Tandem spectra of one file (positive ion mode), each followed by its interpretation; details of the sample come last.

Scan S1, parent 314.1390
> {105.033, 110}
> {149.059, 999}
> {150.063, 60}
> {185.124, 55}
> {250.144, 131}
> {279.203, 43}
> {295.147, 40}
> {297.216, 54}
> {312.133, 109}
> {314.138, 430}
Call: Ion formula probably C18H20NO4+. Elutes at 161 s.
Peaks:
- m/z 314.138 precursor
- m/z 149.059 C9H9O2+ loss of C9H11NO2
- m/z 105.033 C7H5O+

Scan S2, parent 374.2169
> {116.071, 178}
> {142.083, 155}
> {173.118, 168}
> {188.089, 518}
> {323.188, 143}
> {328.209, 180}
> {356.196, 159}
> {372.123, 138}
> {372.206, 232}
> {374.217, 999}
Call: Fragments with one fitting formula: 116.071 C5H10NO2+. Elutes at 169 s.

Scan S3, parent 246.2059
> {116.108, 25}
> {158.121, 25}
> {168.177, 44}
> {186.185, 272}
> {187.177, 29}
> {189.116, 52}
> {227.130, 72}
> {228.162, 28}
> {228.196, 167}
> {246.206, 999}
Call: Ion C13H28NO3+, likely [M+H]+ of C13H27NO3; structure open. Elutes at 175 s.
Peaks:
- m/z 246.206 precursor
- m/z 228.196 C13H26NO2+ loss of H2O
- m/z 186.185 C11H24NO+ loss of C2H4O2
- m/z 168.177 C11H22N+ loss of C2H6O3
- m/z 116.108 C6H14NO+ loss of C7H14O2

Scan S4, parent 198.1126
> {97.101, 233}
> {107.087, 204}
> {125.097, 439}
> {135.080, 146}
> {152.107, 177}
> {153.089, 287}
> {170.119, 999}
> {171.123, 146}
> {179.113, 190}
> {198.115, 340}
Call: The ion is C10H16NO3+. This scan alone may not settle the call. Elutes at 186 s.
Peaks:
- m/z 198.115 precursor
- m/z 170.119 C9H16NO2+ loss of CO
- m/z 152.107 C9H14NO+ loss of CH2O2
- m/z 135.080 C9H11O+ loss of CH5NO2
- m/z 125.097 C8H13O+ loss of C2H3NO2
- m/z 107.087 C8H11+ loss of C2H5NO3
- m/z 97.101 C7H13+ loss of C3H3NO3

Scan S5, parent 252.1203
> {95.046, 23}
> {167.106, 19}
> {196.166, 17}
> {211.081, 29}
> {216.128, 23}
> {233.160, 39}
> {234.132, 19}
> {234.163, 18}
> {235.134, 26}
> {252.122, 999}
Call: The ion is C11H19NNaO4+. Another ion of the same compound would help confirm this. Elutes at 186 s.

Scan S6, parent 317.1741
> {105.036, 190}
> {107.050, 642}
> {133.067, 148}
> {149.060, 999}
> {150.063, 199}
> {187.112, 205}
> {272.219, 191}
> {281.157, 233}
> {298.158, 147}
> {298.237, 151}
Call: Ion C19H25O4+, likely [M+H]+ of C19H24O4; structure open. Elutes at 190 s.
Peaks:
- m/z 187.112 C13H15O+ loss of C6H10O3
- m/z 149.060 C9H9O2+ loss of C10H16O2
- m/z 107.050 C7H7O+

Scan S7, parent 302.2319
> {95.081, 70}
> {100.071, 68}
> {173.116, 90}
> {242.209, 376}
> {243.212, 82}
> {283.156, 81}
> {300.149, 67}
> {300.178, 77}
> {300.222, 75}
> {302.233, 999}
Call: Ranked ion formulas (unconfirmed): C16H32NO4+ (score 0.27, explains 30%). Elutes at 194 s.

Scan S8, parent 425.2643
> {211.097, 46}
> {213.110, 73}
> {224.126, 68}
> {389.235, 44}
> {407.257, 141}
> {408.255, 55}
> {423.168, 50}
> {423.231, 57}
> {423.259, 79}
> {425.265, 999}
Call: Neutral losses: H2O to 407.257. Elutes at 195 s.

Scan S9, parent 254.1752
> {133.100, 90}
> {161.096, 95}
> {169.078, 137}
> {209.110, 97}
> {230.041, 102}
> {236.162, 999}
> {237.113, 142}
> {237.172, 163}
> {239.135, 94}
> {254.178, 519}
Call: Ion formula probably C14H24NO3+. This scan alone may not settle the call. Elutes at 204 s.
Peaks:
- m/z 236.162 C14H22NO2+ loss of H2O
- m/z 161.096 C11H13O+ loss of C3H11NO2
- m/z 133.100 C10H13+ loss of C4H11NO3

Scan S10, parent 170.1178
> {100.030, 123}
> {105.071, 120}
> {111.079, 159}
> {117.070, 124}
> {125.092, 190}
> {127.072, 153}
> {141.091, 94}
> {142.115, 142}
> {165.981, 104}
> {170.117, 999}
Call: The ion is C9H16NO2+. This scan alone may not settle the call. Elutes at 209 s.

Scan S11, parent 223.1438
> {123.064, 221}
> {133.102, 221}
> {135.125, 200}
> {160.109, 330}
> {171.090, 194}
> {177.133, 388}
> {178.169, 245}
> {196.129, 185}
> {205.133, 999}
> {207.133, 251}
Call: Neutral losses: H2O to 205.133. Fragments with one fitting formula: 133.102 C10H13+. Elutes at 217 s.

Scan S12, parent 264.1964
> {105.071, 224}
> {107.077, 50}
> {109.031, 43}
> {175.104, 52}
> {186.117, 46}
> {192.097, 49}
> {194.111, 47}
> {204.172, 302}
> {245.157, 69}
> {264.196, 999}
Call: Ion formula probably C16H26NO2+. This scan alone may not settle the call. Elutes at 218 s.

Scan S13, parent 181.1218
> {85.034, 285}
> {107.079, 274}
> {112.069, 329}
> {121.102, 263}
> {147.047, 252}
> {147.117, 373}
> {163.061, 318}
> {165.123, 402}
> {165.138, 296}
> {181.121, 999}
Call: Ion formula probably C11H17O2+. This scan alone may not settle the call. Much of the strong signal is not assigned to this ion. Elutes at 224 s.

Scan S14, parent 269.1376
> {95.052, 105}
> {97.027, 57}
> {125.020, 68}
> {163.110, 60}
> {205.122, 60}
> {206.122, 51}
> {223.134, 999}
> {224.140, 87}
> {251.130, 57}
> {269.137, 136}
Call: Ion C14H21O5+, likely [M+H]+ of C14H20O5; structure open. Elutes at 228 s.
Peaks:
- m/z 269.137 precursor
- m/z 251.130 C14H19O4+ loss of H2O
- m/z 223.134 C13H19O3+ loss of CH2O2
- m/z 205.122 C13H17O2+ loss of CH2O2 + H2O
- m/z 97.027 C5H5O2+ loss of C9H16O3

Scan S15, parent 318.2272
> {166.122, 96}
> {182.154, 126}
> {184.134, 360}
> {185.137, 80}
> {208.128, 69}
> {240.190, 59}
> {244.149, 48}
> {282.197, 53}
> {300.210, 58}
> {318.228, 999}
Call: Ranked ion formulas (unconfirmed): C16H32NO5+ (score 0.37, explains 42%). Elutes at 229 s.

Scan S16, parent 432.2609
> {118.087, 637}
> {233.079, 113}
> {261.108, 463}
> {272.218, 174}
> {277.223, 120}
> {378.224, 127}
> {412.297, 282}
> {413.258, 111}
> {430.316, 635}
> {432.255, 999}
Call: Fragments with one fitting formula: 118.087 C5H12NO2+. Elutes at 237 s.

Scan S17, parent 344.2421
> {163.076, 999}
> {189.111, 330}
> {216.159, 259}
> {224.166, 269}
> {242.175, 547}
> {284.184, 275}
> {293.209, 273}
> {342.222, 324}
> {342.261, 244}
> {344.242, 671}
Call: Ranked ion formulas (unconfirmed): C18H34NO5+ (score 0.41, explains 61%). Elutes at 240 s.

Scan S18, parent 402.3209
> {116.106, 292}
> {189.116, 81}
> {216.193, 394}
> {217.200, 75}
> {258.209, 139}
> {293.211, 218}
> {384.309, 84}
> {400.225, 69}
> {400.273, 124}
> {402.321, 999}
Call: Neutral losses: H2O to 384.309. Elutes at 242 s.

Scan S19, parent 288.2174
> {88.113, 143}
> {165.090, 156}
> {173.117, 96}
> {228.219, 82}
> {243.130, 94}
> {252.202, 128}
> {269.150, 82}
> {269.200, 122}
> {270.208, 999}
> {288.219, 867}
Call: Ion formula probably C15H30NO4+. Elutes at 244 s.
Peaks:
- m/z 288.219 precursor
- m/z 270.208 C15H28NO3+ loss of H2O
- m/z 173.117 C9H17O3+ loss of C6H13NO
- m/z 88.113 C5H14N+

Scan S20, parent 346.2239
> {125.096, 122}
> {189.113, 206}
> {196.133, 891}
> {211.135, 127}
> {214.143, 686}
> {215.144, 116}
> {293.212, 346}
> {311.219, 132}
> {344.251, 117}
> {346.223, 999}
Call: Ion formula probably C17H32NO6+. This spectrum alone may not be enough to confirm it. Elutes at 244 s.
Peaks:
- m/z 346.223 precursor
- m/z 214.143 C11H20NO3+ loss of C6H12O3
- m/z 211.135 C12H19O3+ loss of C5H13NO3
- m/z 196.133 C11H18NO2+ loss of C6H14O4
- m/z 189.113 C9H17O4+ loss of C8H15NO2
- m/z 125.096 C8H13O+

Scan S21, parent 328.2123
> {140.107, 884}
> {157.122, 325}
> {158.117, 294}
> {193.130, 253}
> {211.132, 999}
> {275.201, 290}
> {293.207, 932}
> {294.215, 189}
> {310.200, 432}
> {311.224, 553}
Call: Unassigned. Elutes at 266 s.

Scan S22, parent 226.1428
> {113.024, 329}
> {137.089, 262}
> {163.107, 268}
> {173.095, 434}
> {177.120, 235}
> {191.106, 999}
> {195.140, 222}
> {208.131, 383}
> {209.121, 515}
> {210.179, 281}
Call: Neutral losses: H2O to 208.131, H2O + NH3 to 191.106. Elutes at 280 s.

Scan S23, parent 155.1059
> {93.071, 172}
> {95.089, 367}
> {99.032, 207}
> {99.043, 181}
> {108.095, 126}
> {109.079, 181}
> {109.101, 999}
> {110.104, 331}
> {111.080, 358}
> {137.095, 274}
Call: Ion C9H15O2+, likely [M+H]+ of C9H14O2; structure open. Elutes at 280 s.
Peaks:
- m/z 137.095 C9H13O+ loss of H2O
- m/z 111.080 C7H11O+ loss of C2H4O
- m/z 109.101 C8H13+ loss of CH2O2
- m/z 99.043 C5H7O2+ loss of C4H8
- m/z 93.071 C7H9+ loss of C2H6O2
Possible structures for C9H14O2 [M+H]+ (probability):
- 0.29 5-pentyl-3H-furan-2-one, CCCCCC1=CCC(=O)O1
- 0.71 other

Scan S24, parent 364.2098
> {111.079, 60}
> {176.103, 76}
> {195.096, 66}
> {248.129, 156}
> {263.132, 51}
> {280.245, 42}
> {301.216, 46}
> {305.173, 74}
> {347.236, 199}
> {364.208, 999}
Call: No confident match or formula. Elutes at 280 s.

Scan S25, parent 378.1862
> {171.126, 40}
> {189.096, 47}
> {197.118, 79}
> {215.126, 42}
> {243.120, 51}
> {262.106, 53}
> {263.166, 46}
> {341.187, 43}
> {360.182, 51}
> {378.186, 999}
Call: No confident match or formula. Elutes at 283 s.

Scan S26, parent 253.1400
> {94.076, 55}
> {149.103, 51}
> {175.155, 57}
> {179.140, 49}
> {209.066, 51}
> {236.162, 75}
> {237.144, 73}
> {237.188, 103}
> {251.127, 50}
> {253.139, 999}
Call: Neutral losses: C2H2O3 to 179.140. Elutes at 286 s.

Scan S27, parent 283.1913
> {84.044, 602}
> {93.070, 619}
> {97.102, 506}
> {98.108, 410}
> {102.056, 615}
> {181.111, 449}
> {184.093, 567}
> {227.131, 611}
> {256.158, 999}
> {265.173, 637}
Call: Neutral losses: C4H8 to 227.131. Fragments with one fitting formula: 97.102 C7H13+. Elutes at 296 s.

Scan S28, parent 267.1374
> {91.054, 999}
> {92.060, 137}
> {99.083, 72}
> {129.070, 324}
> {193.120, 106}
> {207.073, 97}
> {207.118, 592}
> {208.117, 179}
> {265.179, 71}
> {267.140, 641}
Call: Ion C18H19O2+, likely [M+H]+ of C18H18O2; structure open. Elutes at 300 s.
Peaks:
- m/z 267.140 precursor
- m/z 207.118 C16H15+ loss of C2H4O2
- m/z 129.070 C10H9+ loss of C8H10O2
- m/z 91.054 C7H7+ loss of C11H12O2

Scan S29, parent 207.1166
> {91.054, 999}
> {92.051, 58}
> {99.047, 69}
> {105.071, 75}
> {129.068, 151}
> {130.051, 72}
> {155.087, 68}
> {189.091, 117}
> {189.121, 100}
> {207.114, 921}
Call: Ranked ion formulas (unconfirmed): C16H15+ (score 0.84, explains 40%). If C16H15+: fragments: 155.087 C12H11+, 105.071 C8H9+, 91.054 C7H7+. Elutes at 301 s.

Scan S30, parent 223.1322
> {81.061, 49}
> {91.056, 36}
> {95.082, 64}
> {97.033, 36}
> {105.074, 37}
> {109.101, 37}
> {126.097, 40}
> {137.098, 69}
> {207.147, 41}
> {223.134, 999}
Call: Unassigned. Elutes at 303 s.

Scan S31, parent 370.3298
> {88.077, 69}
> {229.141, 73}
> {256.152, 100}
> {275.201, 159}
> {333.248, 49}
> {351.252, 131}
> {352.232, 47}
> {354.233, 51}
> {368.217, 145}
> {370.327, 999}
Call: Fragments with one fitting formula: 88.077 C4H10NO+. Elutes at 306 s.

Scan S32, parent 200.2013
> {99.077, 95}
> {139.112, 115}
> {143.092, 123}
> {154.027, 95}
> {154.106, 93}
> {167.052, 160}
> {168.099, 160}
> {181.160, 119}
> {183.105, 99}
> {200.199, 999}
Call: Ion formula probably C12H26NO+. This scan alone may not settle the call. Elutes at 311 s.

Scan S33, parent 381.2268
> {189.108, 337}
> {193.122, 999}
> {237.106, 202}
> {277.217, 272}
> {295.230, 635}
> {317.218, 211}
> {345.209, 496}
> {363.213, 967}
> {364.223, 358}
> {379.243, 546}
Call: Ion formula probably C21H33O6+. Elutes at 313 s.
Peaks:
- m/z 363.213 C21H31O5+ loss of H2O
- m/z 345.209 C21H29O4+ loss of 2 H2O
- m/z 295.230 C18H31O3+ loss of C3H2O3
- m/z 277.217 C18H29O2+ loss of C3H4O4
- m/z 193.122 C12H17O2+ loss of C9H16O4

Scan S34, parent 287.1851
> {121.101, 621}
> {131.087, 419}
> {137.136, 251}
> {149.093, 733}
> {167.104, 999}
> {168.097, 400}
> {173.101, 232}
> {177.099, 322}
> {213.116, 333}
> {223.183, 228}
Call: No annotation. Elutes at 317 s.

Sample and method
Organism: Homo sapiens
Acquired on: maXis
Sample metadata: extract: 80% methanol; material: skin swab; method: reverse phase C18, positive ESI, maXis II; clinical group: deceased; treatment: decomposition of donor body outdoors
Study: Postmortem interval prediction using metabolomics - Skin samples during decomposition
